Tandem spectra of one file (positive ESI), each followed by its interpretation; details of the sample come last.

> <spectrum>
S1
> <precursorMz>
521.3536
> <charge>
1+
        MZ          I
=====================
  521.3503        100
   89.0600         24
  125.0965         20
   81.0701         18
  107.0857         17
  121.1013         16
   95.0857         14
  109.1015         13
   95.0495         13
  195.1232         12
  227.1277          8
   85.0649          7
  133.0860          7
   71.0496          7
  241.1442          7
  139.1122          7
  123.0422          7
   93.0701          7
Small ions: 125.0965 C8H13O+, 89.0600 C4H9O2+, 81.0701 C6H9+. Possible markers: 89.0600 (polyethylene glycol unit). RT = 3.3 min

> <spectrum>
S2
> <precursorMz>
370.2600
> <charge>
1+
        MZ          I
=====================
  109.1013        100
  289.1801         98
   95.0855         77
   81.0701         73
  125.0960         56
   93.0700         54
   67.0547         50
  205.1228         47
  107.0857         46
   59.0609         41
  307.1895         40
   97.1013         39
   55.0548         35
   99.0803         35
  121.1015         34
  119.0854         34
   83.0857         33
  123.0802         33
Ion formula probably C20H36NO5+. A better scan would help confirm this. RT = 3.4 min

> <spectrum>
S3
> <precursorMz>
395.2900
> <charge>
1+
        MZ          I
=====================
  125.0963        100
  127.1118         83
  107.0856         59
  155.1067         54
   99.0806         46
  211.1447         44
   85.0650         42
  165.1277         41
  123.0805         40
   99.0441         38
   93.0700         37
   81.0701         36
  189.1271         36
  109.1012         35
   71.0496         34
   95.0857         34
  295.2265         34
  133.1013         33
Candidate ion formulas, none certain: C22H39N2O4+ (score 0.59, explains 96%). Top candidate: [M+H]+ of C22H38N2O4. Small ions: 107.0856 C8H11+, 93.0700 C7H9+, 81.0701 C6H9+. RT = 3.2 min

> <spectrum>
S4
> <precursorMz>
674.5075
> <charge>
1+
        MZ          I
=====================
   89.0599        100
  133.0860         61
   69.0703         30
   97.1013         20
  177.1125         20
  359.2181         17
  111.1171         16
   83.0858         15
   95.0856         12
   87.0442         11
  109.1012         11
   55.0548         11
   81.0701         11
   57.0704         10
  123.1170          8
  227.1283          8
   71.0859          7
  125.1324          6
Tentatively CCCCCCCCCCCOCCOCCOCCOCCOCCOCCOCCOCCOCCOCCOCCO or a related isomer (C33H68O12, [M+NH4]+). RT = 3.5 min

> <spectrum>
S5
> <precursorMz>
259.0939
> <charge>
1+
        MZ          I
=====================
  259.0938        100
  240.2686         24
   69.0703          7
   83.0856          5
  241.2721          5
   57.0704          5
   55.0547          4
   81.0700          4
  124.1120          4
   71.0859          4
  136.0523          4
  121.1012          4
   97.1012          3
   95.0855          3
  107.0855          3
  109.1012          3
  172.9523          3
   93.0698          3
Ion C13H16NaO4+, likely [M+Na]+ of C13H16O4; structure open. RT = 3.1 min

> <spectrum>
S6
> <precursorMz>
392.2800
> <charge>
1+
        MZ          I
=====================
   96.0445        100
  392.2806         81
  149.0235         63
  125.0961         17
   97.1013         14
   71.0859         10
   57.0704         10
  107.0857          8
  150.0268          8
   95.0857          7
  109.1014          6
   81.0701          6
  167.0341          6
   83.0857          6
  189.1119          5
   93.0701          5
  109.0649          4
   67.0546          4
Ion formula probably C23H38NO4+. RT = 3.2 min

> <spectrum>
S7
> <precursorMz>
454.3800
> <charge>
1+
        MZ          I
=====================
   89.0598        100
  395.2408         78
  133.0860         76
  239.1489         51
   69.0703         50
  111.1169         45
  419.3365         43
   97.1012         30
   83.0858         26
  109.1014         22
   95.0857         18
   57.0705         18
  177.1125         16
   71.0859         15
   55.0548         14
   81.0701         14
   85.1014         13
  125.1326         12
Small ions: 111.1169 C8H15+, 89.0598 C4H9O2+, 69.0703 C5H9+. Possible markers: 89.0598 (polyethylene glycol unit). RT = 3.4 min

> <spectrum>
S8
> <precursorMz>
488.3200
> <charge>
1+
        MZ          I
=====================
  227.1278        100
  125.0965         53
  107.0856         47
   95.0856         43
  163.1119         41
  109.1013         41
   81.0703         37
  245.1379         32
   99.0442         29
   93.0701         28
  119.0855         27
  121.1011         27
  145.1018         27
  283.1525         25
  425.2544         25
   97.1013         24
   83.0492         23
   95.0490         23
Ion formula probably C25H46NO8+. RT = 3.3 min

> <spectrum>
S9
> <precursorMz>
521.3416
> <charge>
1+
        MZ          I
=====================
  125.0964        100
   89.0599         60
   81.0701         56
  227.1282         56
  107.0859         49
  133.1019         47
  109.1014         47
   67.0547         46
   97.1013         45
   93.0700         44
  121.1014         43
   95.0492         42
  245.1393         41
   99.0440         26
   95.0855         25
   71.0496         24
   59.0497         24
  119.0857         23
Candidate ion formulas, none certain: C25H49N2O9+ (score 0.39, explains 100%). Small ions: 107.0859 C8H11+, 89.0599 C4H9O2+, 81.0701 C6H9+. Possible markers: 89.0599 (polyethylene glycol unit). RT = 3.2 min

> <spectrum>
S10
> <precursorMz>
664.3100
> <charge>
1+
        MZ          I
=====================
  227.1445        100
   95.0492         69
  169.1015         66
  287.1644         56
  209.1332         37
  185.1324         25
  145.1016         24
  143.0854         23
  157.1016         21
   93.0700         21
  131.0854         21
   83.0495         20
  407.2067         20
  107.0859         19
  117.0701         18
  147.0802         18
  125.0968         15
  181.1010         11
Ion formula probably C37H46NO10+. A better scan would help confirm this. RT = 3.4 min

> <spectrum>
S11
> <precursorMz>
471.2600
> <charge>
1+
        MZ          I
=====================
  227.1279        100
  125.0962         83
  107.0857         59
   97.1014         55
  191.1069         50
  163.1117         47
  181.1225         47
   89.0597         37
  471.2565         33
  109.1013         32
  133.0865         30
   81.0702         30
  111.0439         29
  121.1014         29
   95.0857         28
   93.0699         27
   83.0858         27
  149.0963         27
Ion formula probably C24H39O9+. RT = 3.2 min

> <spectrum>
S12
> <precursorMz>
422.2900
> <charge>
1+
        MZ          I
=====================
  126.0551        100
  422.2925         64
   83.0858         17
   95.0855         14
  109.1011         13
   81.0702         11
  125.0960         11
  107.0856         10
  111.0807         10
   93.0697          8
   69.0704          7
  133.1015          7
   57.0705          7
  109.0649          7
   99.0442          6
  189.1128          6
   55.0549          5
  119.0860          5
Ion formula probably C24H40NO5+. RT = 3.4 min

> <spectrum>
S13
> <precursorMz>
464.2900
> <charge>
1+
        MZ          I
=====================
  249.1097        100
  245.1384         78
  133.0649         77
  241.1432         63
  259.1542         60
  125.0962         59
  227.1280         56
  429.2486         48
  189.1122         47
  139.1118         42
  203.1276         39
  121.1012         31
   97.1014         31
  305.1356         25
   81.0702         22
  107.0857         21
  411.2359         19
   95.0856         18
Small ions: 121.1012 C9H13+, 97.1014 C7H13+, 81.0702 C6H9+. RT = 3.2 min

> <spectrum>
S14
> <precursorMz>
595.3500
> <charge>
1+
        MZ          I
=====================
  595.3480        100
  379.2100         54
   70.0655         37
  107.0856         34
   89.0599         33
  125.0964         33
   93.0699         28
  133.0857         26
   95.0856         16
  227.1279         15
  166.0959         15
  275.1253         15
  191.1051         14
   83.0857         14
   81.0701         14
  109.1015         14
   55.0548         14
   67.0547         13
Small ions: 107.0856 C8H11+, 89.0599 C4H9O2+, 70.0655 C4H8N+. Possible markers: 89.0599 (polyethylene glycol unit), 70.0655 (proline immonium). RT = 3.4 min

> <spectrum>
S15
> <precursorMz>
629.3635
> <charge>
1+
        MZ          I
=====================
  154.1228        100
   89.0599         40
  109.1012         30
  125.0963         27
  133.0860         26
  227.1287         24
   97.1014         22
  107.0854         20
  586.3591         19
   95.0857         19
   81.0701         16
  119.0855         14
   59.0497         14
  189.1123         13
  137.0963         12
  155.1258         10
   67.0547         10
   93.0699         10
Ion C31H53N2O11+, likely [M+H]+ of C31H52N2O11; structure open. A better scan would help confirm this. RT = 3.3 min

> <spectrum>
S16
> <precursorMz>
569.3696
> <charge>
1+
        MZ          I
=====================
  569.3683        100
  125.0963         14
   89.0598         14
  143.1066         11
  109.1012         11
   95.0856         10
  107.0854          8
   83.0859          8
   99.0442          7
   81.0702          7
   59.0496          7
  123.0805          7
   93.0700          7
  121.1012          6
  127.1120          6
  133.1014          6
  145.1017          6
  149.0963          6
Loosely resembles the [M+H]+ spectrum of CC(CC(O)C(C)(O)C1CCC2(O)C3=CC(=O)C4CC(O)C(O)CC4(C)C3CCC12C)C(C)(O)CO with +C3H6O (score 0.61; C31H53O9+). Candidate ion formulas, none certain: C31H53O9+ (score 0.34, explains 100%). Small ions: 109.1012 C8H13+, 95.0856 C7H11+, 89.0598 C4H9O2+. Possible markers: 89.0598 (polyethylene glycol unit). RT = 3.4 min

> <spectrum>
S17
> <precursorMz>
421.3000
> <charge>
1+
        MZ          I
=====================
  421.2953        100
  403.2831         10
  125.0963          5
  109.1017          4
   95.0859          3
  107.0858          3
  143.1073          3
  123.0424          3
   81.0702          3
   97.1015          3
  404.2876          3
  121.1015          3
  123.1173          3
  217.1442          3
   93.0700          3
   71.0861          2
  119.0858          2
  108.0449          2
Small ions: 109.1017 C8H13+, 107.0858 C8H11+, 95.0859 C7H11+. RT = 3.2 min

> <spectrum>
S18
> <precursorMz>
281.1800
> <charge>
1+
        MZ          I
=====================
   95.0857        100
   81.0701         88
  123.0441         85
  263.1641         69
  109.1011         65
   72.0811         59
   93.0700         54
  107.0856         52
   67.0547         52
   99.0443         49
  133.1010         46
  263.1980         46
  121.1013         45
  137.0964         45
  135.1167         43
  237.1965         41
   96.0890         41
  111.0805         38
Small ions: 95.0857 C7H11+, 81.0701 C6H9+, 72.0811 C4H10N+. RT = 3.2 min

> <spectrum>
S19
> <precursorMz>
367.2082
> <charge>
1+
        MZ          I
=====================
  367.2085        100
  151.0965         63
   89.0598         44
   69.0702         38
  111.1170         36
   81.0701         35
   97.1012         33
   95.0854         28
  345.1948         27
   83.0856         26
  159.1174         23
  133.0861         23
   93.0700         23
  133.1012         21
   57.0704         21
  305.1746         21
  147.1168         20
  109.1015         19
Ion formula probably C18H32NaO6+. Another ion of the same compound would help confirm this. RT = 3.4 min

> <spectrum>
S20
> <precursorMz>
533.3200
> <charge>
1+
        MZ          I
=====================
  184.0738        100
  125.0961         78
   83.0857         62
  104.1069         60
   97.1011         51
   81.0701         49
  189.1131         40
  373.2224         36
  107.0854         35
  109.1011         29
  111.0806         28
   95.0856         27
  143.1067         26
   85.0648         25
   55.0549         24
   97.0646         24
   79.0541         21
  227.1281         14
Small ions: 104.1069 C5H14NO+, 97.1011 C7H13+, 83.0857 C6H11+. Possible markers: 104.1069 (choline). RT = 3.4 min

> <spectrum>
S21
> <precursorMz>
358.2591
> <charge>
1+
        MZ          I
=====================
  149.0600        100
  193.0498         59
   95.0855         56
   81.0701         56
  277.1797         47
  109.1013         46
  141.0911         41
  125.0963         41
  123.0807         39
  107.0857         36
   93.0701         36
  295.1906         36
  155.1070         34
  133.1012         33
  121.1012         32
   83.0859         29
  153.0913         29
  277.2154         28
Ion C19H36NO5+, likely [M+NH4]+ of C19H32O5; structure open. RT = 3.3 min

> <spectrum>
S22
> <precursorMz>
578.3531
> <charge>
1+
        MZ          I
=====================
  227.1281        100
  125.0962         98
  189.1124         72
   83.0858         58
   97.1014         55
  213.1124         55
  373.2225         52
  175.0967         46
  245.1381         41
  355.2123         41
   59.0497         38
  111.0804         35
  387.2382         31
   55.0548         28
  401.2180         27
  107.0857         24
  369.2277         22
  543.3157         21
Ion formula probably C28H52NO11+. RT = 3.5 min

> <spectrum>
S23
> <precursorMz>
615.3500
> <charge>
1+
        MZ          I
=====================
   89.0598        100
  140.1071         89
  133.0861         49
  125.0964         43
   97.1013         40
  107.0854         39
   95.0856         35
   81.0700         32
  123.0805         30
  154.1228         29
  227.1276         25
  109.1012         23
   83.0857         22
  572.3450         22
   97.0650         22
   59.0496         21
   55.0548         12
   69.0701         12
Losses from the precursor: HNCO to 572.3450. Small ions: 107.0854 C8H11+, 97.1013 C7H13+, 89.0598 C4H9O2+. Possible markers: 89.0598 (polyethylene glycol unit). RT = 3.2 min

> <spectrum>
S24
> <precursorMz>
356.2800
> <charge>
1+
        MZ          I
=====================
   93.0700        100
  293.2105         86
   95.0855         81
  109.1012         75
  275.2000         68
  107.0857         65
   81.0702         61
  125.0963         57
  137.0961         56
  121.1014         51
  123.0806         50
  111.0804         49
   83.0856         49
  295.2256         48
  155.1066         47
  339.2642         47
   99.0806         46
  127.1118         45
Ion formula probably C20H38NO4+. RT = 3.5 min

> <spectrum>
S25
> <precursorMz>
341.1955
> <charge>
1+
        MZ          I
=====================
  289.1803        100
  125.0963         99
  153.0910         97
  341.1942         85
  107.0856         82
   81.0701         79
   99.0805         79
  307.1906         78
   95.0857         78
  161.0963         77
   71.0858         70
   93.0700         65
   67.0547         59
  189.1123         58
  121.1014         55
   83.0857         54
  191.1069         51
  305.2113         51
Ion formula probably C18H29O6+. A better scan would help confirm this. RT = 3.4 min

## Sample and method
Organism: Homo sapiens
Acquired on: Q Exactive
Time: day 7
Method: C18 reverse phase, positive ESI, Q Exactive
Extract: ethanol-water (9:1)
Material: oral cavity swab
Repository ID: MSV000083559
